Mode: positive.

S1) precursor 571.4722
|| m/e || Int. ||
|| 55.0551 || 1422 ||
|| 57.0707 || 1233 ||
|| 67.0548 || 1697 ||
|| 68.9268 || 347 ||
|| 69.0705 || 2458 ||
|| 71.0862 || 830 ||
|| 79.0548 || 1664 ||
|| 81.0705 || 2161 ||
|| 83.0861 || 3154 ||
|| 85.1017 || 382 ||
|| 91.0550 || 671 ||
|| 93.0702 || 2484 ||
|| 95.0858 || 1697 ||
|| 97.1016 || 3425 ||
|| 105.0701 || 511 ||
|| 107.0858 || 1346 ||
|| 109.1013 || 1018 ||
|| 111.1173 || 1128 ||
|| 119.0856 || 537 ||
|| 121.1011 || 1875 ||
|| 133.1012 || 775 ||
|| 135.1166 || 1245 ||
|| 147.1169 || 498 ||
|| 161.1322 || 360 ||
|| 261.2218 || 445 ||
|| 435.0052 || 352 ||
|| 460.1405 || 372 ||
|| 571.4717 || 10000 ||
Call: Tentative composition C37H63O4+. It comes off at 6.8 min.
Fragment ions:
- 571.4717 = C37H63O4+ (precursor)
- 261.2218 = C18H29O+
- 161.1322 = C12H17+
- 147.1169 = C11H15+
- 135.1166 = C10H15+
- 133.1012 = C10H13+
- 121.1011 = C9H13+
- 119.0856 = C9H11+
- 111.1173 = C8H15+
- 109.1013 = C8H13+
- 107.0858 = C8H11+
- 105.0701 = C8H9+
- 97.1016 = C7H13+
- 95.0858 = C7H11+
- 93.0702 = C7H9+
- 91.0550 = C7H7+
- 85.1017 = C6H13+
- 83.0861 = C6H11+
- 81.0705 = C6H9+
- 79.0548 = C6H7+
- 71.0862 = C5H11+
- 69.0705 = C5H9+
- 67.0548 = C5H7+
- 57.0707 = C4H9+
- 55.0551 = C4H7+

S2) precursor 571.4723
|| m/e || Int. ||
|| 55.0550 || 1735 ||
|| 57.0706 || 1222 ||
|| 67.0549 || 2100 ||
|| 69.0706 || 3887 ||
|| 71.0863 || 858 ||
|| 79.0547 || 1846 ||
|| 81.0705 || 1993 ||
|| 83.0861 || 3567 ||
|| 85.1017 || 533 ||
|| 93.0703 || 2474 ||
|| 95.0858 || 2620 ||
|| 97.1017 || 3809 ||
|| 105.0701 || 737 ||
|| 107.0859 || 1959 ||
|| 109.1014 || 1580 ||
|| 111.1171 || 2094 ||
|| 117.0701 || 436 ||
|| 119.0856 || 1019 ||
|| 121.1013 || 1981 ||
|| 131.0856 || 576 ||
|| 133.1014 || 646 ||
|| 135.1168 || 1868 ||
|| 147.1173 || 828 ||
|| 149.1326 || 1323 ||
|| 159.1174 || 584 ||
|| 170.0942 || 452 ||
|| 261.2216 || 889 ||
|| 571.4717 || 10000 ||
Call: Tentative composition C37H63O4+. It comes off at 6.8 min.
Fragment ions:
- 571.4717 = C37H63O4+ (precursor)
- 261.2216 = C18H29O+
- 159.1174 = C12H15+
- 149.1326 = C11H17+
- 147.1173 = C11H15+
- 135.1168 = C10H15+
- 133.1014 = C10H13+
- 131.0856 = C10H11+
- 121.1013 = C9H13+
- 119.0856 = C9H11+
- 117.0701 = C9H9+
- 111.1171 = C8H15+
- 109.1014 = C8H13+
- 107.0859 = C8H11+
- 105.0701 = C8H9+
- 97.1017 = C7H13+
- 95.0858 = C7H11+
- 93.0703 = C7H9+
- 85.1017 = C6H13+
- 83.0861 = C6H11+
- 81.0705 = C6H9+
- 79.0547 = C6H7+
- 71.0863 = C5H11+
- 69.0706 = C5H9+
- 67.0549 = C5H7+
- 57.0706 = C4H9+
- 55.0550 = C4H7+

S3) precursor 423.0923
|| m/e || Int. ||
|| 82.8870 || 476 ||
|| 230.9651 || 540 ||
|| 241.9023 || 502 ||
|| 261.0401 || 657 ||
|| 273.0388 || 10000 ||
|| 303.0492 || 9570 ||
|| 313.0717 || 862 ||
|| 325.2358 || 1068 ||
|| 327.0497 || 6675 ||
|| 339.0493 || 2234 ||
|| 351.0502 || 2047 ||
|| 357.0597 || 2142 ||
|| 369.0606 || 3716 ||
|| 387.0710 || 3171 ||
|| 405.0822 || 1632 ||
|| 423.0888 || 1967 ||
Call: Tentatively Mangiferin, O=c1c2cc(O)c(O)cc2oc2cc(O)c(C3OC(CO)C(O)C(O)C3O)c(O)c12 (C19H18O11, [M+H]+). Class: Benzopyrans. Estimated probability 0.56. It comes off at 6.8 min.
Fragment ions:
- 423.0888 = C19H19O11+ (precursor)
- 405.0822 = C19H17O10+
- 387.0710 = C19H15O9+
- 369.0606 = C19H13O8+
- 351.0502 = C19H11O7+
- 327.0497 = C17H11O7+
- 313.0717 = C17H13O6+
- 273.0388 = C14H9O6+
- 261.0401 = C13H9O6+
Ranked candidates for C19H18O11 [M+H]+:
- Mangiferin, O=c1c2cc(O)c(O)cc2oc2cc(O)c(C3OC(CO)C(O)C(O)C3O)c(O)c12: 0.56
- Isomangiferin, O=c1c2cc(O)c(O)cc2oc2c(C3OC(CO)C(O)C(O)C3O)c(O)cc(O)c12: 0.03
- not listed: 0.41

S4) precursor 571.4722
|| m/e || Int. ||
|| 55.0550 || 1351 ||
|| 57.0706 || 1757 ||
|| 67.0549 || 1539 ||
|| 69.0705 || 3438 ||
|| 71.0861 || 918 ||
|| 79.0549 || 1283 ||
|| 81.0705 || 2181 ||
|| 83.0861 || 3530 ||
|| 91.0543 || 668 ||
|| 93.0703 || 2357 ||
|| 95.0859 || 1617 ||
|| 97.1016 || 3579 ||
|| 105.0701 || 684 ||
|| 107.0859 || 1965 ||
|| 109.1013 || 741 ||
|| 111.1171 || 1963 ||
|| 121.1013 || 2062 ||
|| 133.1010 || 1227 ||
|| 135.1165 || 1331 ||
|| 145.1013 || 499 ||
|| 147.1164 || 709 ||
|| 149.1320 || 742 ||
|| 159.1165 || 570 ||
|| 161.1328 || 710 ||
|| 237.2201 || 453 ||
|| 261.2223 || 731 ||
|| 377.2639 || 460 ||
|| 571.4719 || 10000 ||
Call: Tentative composition C37H63O4+. It comes off at 6.8 min.
Fragment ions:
- 571.4719 = C37H63O4+ (precursor)
- 261.2223 = C18H29O+
- 161.1328 = C12H17+
- 159.1165 = C12H15+
- 149.1320 = C11H17+
- 147.1164 = C11H15+
- 145.1013 = C11H13+
- 135.1165 = C10H15+
- 133.1010 = C10H13+
- 121.1013 = C9H13+
- 111.1171 = C8H15+
- 109.1013 = C8H13+
- 107.0859 = C8H11+
- 105.0701 = C8H9+
- 97.1016 = C7H13+
- 95.0859 = C7H11+
- 93.0703 = C7H9+
- 91.0543 = C7H7+
- 83.0861 = C6H11+
- 81.0705 = C6H9+
- 79.0549 = C6H7+
- 71.0861 = C5H11+
- 69.0705 = C5H9+
- 67.0549 = C5H7+
- 57.0706 = C4H9+
- 55.0550 = C4H7+

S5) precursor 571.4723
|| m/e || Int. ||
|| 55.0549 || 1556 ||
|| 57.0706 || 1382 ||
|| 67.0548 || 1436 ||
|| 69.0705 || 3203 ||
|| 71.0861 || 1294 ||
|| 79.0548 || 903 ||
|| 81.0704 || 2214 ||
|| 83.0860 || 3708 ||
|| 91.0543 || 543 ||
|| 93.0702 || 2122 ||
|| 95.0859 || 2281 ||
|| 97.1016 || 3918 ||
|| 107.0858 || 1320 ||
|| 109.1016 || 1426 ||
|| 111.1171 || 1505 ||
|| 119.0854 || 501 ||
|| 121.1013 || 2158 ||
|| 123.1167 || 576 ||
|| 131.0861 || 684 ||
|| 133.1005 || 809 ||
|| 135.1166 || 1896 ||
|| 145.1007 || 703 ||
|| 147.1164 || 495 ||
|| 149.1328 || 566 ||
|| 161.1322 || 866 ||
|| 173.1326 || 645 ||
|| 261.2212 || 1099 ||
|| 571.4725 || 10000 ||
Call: Tentative composition C37H63O4+. It comes off at 6.8 min.
Fragment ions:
- 571.4725 = C37H63O4+ (precursor)
- 261.2212 = C18H29O+
- 173.1326 = C13H17+
- 161.1322 = C12H17+
- 149.1328 = C11H17+
- 147.1164 = C11H15+
- 145.1007 = C11H13+
- 135.1166 = C10H15+
- 133.1005 = C10H13+
- 131.0861 = C10H11+
- 123.1167 = C9H15+
- 121.1013 = C9H13+
- 119.0854 = C9H11+
- 111.1171 = C8H15+
- 109.1016 = C8H13+
- 107.0858 = C8H11+
- 97.1016 = C7H13+
- 95.0859 = C7H11+
- 93.0702 = C7H9+
- 91.0543 = C7H7+
- 83.0860 = C6H11+
- 81.0704 = C6H9+
- 79.0548 = C6H7+
- 71.0861 = C5H11+
- 69.0705 = C5H9+
- 67.0548 = C5H7+
- 57.0706 = C4H9+
- 55.0549 = C4H7+

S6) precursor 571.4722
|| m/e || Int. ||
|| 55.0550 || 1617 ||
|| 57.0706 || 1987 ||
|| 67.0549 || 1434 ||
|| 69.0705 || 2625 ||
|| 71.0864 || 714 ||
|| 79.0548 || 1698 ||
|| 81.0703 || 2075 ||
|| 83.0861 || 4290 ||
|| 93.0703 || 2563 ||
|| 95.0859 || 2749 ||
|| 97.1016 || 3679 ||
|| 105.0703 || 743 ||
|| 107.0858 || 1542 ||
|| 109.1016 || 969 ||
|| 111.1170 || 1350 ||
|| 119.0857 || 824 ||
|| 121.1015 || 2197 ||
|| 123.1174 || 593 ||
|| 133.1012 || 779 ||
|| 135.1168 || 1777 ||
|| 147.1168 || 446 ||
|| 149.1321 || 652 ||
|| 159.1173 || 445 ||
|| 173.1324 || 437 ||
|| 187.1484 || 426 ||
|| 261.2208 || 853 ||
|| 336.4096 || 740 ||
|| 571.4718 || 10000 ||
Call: Tentative composition C37H63O4+. It comes off at 6.9 min.
Fragment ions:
- 571.4718 = C37H63O4+ (precursor)
- 261.2208 = C18H29O+
- 187.1484 = C14H19+
- 173.1324 = C13H17+
- 159.1173 = C12H15+
- 149.1321 = C11H17+
- 147.1168 = C11H15+
- 135.1168 = C10H15+
- 133.1012 = C10H13+
- 123.1174 = C9H15+
- 121.1015 = C9H13+
- 119.0857 = C9H11+
- 111.1170 = C8H15+
- 109.1016 = C8H13+
- 107.0858 = C8H11+
- 105.0703 = C8H9+
- 97.1016 = C7H13+
- 95.0859 = C7H11+
- 93.0703 = C7H9+
- 83.0861 = C6H11+
- 81.0703 = C6H9+
- 79.0548 = C6H7+
- 71.0864 = C5H11+
- 69.0705 = C5H9+
- 67.0549 = C5H7+
- 57.0706 = C4H9+
- 55.0550 = C4H7+

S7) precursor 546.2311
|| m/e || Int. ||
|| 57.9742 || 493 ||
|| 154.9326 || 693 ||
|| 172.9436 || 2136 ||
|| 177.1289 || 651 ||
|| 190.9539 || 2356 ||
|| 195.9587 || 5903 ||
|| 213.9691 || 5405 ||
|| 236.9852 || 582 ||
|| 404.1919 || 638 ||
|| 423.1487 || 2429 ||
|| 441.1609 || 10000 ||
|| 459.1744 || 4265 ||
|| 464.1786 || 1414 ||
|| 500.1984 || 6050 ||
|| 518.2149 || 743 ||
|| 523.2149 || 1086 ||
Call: Tentative composition C26H37NNaO10+. Another ion of the same compound would help confirm this. It comes off at 6.8 min.

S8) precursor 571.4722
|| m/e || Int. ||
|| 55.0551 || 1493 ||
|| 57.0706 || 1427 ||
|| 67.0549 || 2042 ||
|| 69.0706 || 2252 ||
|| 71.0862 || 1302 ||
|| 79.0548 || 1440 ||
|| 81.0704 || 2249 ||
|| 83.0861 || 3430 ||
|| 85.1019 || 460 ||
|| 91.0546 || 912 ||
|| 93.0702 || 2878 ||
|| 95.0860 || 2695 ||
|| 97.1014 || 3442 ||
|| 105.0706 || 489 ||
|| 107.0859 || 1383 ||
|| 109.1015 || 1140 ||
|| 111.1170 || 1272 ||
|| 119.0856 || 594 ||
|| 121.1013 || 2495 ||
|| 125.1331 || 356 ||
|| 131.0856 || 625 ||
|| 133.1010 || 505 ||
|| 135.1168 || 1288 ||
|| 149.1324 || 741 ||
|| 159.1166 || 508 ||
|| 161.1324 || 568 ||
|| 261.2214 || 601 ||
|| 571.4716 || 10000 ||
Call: Tentative composition C37H63O4+. It comes off at 6.8 min.
Fragment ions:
- 571.4716 = C37H63O4+ (precursor)
- 261.2214 = C18H29O+
- 161.1324 = C12H17+
- 159.1166 = C12H15+
- 149.1324 = C11H17+
- 135.1168 = C10H15+
- 133.1010 = C10H13+
- 131.0856 = C10H11+
- 125.1331 = C9H17+
- 121.1013 = C9H13+
- 119.0856 = C9H11+
- 111.1170 = C8H15+
- 109.1015 = C8H13+
- 107.0859 = C8H11+
- 105.0706 = C8H9+
- 97.1014 = C7H13+
- 95.0860 = C7H11+
- 93.0702 = C7H9+
- 91.0546 = C7H7+
- 85.1019 = C6H13+
- 83.0861 = C6H11+
- 81.0704 = C6H9+
- 79.0548 = C6H7+
- 71.0862 = C5H11+
- 69.0706 = C5H9+
- 67.0549 = C5H7+
- 57.0706 = C4H9+
- 55.0551 = C4H7+

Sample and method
Species: Cola nitida
MS platform: Orbitrap Fusion
Study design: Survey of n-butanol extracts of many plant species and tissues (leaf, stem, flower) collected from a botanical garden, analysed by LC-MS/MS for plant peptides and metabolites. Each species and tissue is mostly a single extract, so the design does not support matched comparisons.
Material: leaf
Setting: botanical garden, adult live plants
Study: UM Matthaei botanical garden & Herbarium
